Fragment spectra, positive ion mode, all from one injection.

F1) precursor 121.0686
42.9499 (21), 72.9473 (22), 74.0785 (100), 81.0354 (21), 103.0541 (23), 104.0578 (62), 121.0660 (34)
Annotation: Ion formula probably C4H10NO3+. What was isolated is the M+1 isotope of that ion. The spectrum may be mixed. RT 1101 s. Energy setting: 50.

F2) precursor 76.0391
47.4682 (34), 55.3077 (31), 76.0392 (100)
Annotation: Ion formula probably C2H6NO2+. A better scan would help confirm this. RT 1101 s. Energy setting: 50.

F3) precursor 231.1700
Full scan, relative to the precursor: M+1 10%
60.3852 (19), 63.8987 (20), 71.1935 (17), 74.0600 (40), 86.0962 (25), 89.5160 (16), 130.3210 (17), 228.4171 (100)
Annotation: C11H23N2O3+; most likely C11H22N2O3 as [M+H]+. No structure assigned. Some main peaks are unassigned, so the spectrum may be mixed. RT 1102 s. Energy setting: 50.

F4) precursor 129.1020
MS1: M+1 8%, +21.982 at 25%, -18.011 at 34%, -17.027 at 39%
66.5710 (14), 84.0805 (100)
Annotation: C6H13N2O+; most likely C6H12N2O as [M+H]+. No structure assigned. Likely class: Carboxylic acids and derivatives. A better scan would help confirm this. (p = 0.79). RT 1102 s. Energy setting: 50.
Chance of each structure for C6H12N2O [M+H]+: 0.30 NC1CCCCNC1=O; 0.70 other
Assigned peaks: 84.0805 C5H10N+

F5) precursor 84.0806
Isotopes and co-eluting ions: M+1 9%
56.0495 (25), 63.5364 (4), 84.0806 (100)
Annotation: The ion is C5H10N+. A better scan would help confirm this. (p = 0.98). RT 1101 s. Energy setting: 50.
Assigned peaks: 84.0806 C5H10N+ (precursor); 56.0495 C3H6N+

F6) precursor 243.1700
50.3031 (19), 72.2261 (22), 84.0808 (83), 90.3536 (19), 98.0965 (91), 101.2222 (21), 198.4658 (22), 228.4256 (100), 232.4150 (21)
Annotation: C12H23N2O3+; most likely C12H22N2O3 as [M+H]+. No structure assigned. Some main peaks are unassigned, so the spectrum may be mixed. The spectrum may be mixed. RT 1101 s. Energy setting: 50.

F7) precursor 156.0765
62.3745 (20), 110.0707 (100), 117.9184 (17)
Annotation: C6H10N3O2+; most likely C6H9N3O2 as [M+H]+. No structure assigned. A better scan would help confirm this. (p = 0.78). RT 1101 s. Energy setting: 50.
Chance of each structure for C6H9N3O2 [M+H]+: 0.33 histidine, NC(Cc1c[nH]cn1)C(=O)O; 0.67 other
Assigned peaks: 110.0707 C5H8N3+

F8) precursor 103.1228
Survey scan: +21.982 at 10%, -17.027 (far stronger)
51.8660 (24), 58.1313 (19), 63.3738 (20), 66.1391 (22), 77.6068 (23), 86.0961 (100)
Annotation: The ion is C5H15N2+. A better scan would help confirm this. RT 1101 s. Energy setting: 50.

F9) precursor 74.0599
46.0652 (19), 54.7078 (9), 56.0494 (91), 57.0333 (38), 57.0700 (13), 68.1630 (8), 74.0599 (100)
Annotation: C3H8NO+; most likely C3H7NO as [M+H]+. No structure assigned. (p = 0.89). RT 1101 s. Energy setting: 50.
Chance of each structure for C3H7NO [M+H]+: 0.39 Aminoacetone, CC(=O)CN; 0.09 Propanamide, CCC(N)=O; 0.03 2-aminoprop-2-en-1-ol, C=C(N)CO; 0.49 other
Assigned peaks: 74.0599 C3H8NO+ (precursor); 57.0333 C3H5O+; 56.0494 C3H6N+; 46.0652 C2H8N+

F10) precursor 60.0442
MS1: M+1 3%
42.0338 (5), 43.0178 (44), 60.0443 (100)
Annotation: Tentatively Acetamide, CC(N)=O or a related isomer (C2H5NO, [M+H]+). Likely class: Carboximidic acids and derivatives. (p = 0.52). RT 1102 s. Energy setting: 50.
Chance of each structure for C2H5NO [M+H]+: 0.48 Acetamide, CC(N)=O; 0.52 other
Assigned peaks: 60.0443 C2H6NO+ (precursor); 43.0178 C2H3O+; 42.0338 C2H4N+

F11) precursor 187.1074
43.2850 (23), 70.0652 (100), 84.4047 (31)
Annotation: C8H15N2O3+; most likely C8H14N2O3 as [M+H]+. No structure assigned. Likely class: Carboxylic acids and derivatives. A better scan would help confirm this. (p = 0.71) The spectrum may be mixed. RT 1102 s. Energy setting: 50.
Chance of each structure for C8H14N2O3 [M+H]+: 0.29 Alanyl-proline, CC(N)C(=O)N1CCCC1C(=O)O; 0.71 other
Assigned peaks: 70.0652 C4H8N+

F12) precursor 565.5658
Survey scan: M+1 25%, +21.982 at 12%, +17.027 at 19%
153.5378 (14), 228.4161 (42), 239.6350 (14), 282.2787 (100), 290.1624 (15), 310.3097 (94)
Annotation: The ion is C36H73N2O2+. (p = 0.95). RT 1102 s. Energy setting: 50.
Chance of each structure for C36H72N2O2 [M+H]+: 0.28 N-[2-(hexadecanoylamino)ethyl]octadecanamide, CCCCCCCCCCCCCCCCCC(=O)NCCNC(=O)CCCCCCCCCCCCCCC; 0.04 N-[4-(hexadecanoylamino)butyl]hexadecanamide, CCCCCCCCCCCCCCCC(=O)NCCCCNC(=O)CCCCCCCCCCCCCCC; 0.68 other
Assigned peaks: 310.3097 C20H40NO+; 282.2787 C18H36NO+

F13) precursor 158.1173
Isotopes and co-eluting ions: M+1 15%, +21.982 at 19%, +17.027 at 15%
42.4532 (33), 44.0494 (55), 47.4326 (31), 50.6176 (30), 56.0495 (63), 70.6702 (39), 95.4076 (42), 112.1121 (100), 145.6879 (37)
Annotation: C8H16NO2+; most likely C8H15NO2 as [M+H]+. No structure assigned. Likely class: Carboxylic acids and derivatives. (p = 0.76). RT 1101 s. Energy setting: 50.
Assigned peaks: 112.1121 C7H14N+; 56.0495 C3H6N+; 44.0494 C2H6N+

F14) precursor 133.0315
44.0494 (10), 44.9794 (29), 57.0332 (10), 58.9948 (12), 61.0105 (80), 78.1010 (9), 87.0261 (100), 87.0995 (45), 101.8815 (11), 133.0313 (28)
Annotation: C5H9O2S+; most likely C5H8O2S as [M+H]+. No structure assigned. (p = 0.71) The spectrum may be mixed. RT 1102 s. Energy setting: 50.
Chance of each structure for C5H8O2S [M+H]+: 0.19 3-methylsulfanyloxolan-2-one, CSC1CCOC1=O; 0.81 other
Assigned peaks: 133.0313 C5H9O2S+ (precursor); 87.0261 C4H7S+; 61.0105 C2H5S+; 58.9948 C2H3S+; 57.0332 C3H5O+; 44.9794 CHS+

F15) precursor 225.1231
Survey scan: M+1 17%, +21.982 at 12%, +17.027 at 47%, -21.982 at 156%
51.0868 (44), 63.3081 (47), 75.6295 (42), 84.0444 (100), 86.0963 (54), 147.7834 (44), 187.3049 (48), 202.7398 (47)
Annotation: The ion is C11H17N2O3+. Some main peaks are unassigned, so the spectrum may be mixed. RT 1102 s. Energy setting: 50.

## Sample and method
Mass spectrometer: Thermo Orbitrap Exploris 240
Sample: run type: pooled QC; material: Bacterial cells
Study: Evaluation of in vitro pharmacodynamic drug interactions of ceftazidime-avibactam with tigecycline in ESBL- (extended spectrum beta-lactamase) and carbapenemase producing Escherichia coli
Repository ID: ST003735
